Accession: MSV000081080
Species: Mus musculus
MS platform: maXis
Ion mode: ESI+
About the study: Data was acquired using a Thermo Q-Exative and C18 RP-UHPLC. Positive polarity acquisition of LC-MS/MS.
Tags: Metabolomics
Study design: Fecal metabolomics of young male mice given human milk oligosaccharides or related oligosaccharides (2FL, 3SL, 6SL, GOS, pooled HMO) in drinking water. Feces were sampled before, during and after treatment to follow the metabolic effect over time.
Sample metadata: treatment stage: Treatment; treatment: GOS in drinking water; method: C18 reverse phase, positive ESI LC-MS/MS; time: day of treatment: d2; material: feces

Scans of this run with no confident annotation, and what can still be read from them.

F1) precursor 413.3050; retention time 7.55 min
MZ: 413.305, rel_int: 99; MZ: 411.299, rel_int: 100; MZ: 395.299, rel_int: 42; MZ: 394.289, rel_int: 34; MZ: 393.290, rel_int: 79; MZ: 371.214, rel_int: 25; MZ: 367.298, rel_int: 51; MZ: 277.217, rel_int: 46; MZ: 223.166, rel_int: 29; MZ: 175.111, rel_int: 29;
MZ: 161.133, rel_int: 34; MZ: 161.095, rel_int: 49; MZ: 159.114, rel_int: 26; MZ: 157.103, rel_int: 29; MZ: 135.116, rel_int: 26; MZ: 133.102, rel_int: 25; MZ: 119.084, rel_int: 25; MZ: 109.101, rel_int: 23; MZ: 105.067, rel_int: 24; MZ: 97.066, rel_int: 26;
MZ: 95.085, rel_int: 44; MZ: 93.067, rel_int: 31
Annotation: Ion formula C27H41O3+; adduct and structure open.

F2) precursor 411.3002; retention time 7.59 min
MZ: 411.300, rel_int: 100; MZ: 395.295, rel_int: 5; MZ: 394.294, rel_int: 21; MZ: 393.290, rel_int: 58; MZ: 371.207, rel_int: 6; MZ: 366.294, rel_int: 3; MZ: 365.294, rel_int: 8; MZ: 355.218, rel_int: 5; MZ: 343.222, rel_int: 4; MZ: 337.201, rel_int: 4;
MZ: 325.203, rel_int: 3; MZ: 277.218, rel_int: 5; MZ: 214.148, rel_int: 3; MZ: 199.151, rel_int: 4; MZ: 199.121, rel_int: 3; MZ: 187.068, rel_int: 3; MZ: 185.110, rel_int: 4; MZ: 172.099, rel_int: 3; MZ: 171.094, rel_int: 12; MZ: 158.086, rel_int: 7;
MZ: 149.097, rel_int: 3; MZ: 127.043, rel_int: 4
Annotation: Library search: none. Formula: undetermined. Mass differences fit H2O to 393.290, CH2O2 to 365.294.

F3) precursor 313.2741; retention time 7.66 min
MZ: 245.225, rel_int: 24, ann: C18H29+; MZ: 175.147, rel_int: 43; MZ: 161.132, rel_int: 52, ann: C12H17+; MZ: 149.134, rel_int: 34; MZ: 147.118, rel_int: 45, ann: C11H15+; MZ: 135.117, rel_int: 46, ann: C10H15+; MZ: 133.100, rel_int: 52, ann: C10H13+; MZ: 123.120, rel_int: 45; MZ: 123.081, rel_int: 24, ann: C8H11O+; MZ: 121.101, rel_int: 94, ann: C9H13+;
MZ: 120.086, rel_int: 22; MZ: 119.085, rel_int: 38, ann: C9H11+; MZ: 111.081, rel_int: 23, ann: C7H11O+; MZ: 109.101, rel_int: 100, ann: C8H13+; MZ: 107.086, rel_int: 49, ann: C8H11+; MZ: 105.070, rel_int: 52, ann: C8H9+; MZ: 99.082, rel_int: 28; MZ: 95.086, rel_int: 83, ann: C7H11+; MZ: 93.069, rel_int: 69, ann: C7H9+; MZ: 91.054, rel_int: 27, ann: C7H7+;
MZ: 83.084, rel_int: 22; MZ: 81.069, rel_int: 40, ann: C6H9+
Annotation: C19H37O3+; most likely C19H36O3 as [M+H]+. No structure assigned. Estimated probability 0.76.

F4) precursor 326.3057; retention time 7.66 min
MZ: 326.304, rel_int: 18, ann: precursor; MZ: 310.275, rel_int: 24, ann: C19H36NO2+; MZ: 309.282, rel_int: 68; MZ: 308.294, rel_int: 100, ann: C20H38NO+; MZ: 267.920, rel_int: 12; MZ: 247.237, rel_int: 11; MZ: 149.132, rel_int: 17, ann: C11H17+; MZ: 137.140, rel_int: 14; MZ: 135.117, rel_int: 32, ann: C10H15+; MZ: 130.089, rel_int: 19;
MZ: 121.104, rel_int: 44; MZ: 109.100, rel_int: 28, ann: C8H13+; MZ: 108.082, rel_int: 12, ann: C7H10N+; MZ: 107.086, rel_int: 35, ann: C8H11+; MZ: 105.067, rel_int: 12; MZ: 99.043, rel_int: 12, ann: C5H7O2+; MZ: 97.100, rel_int: 32, ann: C7H13+; MZ: 96.096, rel_int: 15; MZ: 95.086, rel_int: 15, ann: C7H11+; MZ: 93.069, rel_int: 34, ann: C7H9+;
MZ: 83.083, rel_int: 20; MZ: 79.054, rel_int: 17, ann: C6H7+
Annotation: Tentatively the lipid NAE 18:1 (C20H39NO2, [M+H]+). Estimated probability 0.56.

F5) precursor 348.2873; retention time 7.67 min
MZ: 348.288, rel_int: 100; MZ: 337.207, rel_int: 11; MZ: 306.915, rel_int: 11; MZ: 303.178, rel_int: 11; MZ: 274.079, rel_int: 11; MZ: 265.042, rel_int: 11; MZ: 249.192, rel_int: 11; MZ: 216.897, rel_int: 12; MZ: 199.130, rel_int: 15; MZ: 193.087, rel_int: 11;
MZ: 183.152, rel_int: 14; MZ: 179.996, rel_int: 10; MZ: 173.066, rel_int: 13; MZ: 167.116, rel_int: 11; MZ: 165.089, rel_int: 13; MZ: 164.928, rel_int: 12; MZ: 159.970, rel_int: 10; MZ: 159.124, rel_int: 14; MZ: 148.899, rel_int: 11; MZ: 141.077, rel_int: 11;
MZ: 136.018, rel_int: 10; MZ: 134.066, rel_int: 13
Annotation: Ion formula C20H39NNaO2+; adduct and structure open. This ion alone may not settle the call. Some main peaks are unassigned, so the spectrum may be mixed.

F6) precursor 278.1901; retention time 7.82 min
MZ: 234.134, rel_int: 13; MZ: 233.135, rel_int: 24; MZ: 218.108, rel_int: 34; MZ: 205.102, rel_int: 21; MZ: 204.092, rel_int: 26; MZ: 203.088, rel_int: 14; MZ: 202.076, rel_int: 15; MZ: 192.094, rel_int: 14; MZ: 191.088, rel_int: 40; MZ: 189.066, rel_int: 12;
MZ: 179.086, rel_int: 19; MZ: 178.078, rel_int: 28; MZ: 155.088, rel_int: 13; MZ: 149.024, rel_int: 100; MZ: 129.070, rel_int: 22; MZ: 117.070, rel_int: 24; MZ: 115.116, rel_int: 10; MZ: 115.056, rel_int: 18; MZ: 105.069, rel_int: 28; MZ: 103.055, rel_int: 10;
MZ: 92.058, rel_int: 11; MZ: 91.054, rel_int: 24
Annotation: Ion formula C20H24N+; adduct and structure open.

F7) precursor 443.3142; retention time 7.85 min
MZ: 353.115, rel_int: 7; MZ: 262.913, rel_int: 6; MZ: 229.087, rel_int: 6, ann: C14H13O3+; MZ: 211.150, rel_int: 7, ann: C16H19+; MZ: 206.124, rel_int: 9; MZ: 205.121, rel_int: 20, ann: C13H17O2+; MZ: 192.110, rel_int: 6; MZ: 191.107, rel_int: 54, ann: C12H15O2+; MZ: 190.089, rel_int: 6; MZ: 177.095, rel_int: 11;
MZ: 163.069, rel_int: 10; MZ: 152.079, rel_int: 13; MZ: 151.075, rel_int: 100, ann: C9H11O2+; MZ: 149.133, rel_int: 10, ann: C11H17+; MZ: 133.100, rel_int: 9, ann: C10H13+; MZ: 132.123, rel_int: 7; MZ: 124.089, rel_int: 9; MZ: 121.102, rel_int: 7, ann: C9H13+; MZ: 111.051, rel_int: 7; MZ: 105.069, rel_int: 6, ann: C8H9+;
MZ: 96.089, rel_int: 8; MZ: 93.077, rel_int: 7
Annotation: Tentative composition C28H43O4+. Estimated probability 0.57.
Possible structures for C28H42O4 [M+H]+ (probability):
- COc1cc(C)c(O)c(CC=C(C)CC(O)C=C(C)CCCC(C)C(=O)CC=C(C)C)c1 (10%)
- CC(C)=CC(O)C(O)C(C)=CCCC(C)=CCCC1(C)CCc2cc(O)c(C)c(C)c2O1 (8%)
- COc1cc(C)c(O)c(CC=C(C)CC(O)C=C(C)CCC=C(C)C(=O)CCC(C)C)c1 (5%)
- none of these (77%)

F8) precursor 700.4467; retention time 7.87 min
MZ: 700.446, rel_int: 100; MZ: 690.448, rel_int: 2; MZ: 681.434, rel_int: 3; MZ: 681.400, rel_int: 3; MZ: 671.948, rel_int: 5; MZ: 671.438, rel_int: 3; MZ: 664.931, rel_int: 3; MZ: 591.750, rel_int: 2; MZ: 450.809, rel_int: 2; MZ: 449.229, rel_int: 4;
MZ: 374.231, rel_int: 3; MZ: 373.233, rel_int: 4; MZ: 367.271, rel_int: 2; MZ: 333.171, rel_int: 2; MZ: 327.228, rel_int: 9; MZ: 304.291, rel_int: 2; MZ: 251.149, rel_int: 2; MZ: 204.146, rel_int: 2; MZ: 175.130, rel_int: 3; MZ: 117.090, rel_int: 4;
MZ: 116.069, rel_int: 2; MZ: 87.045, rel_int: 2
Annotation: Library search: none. Formula: undetermined. Fragments with one fitting formula: 116.069 C5H10NO2+, 87.045 C4H7O2+.
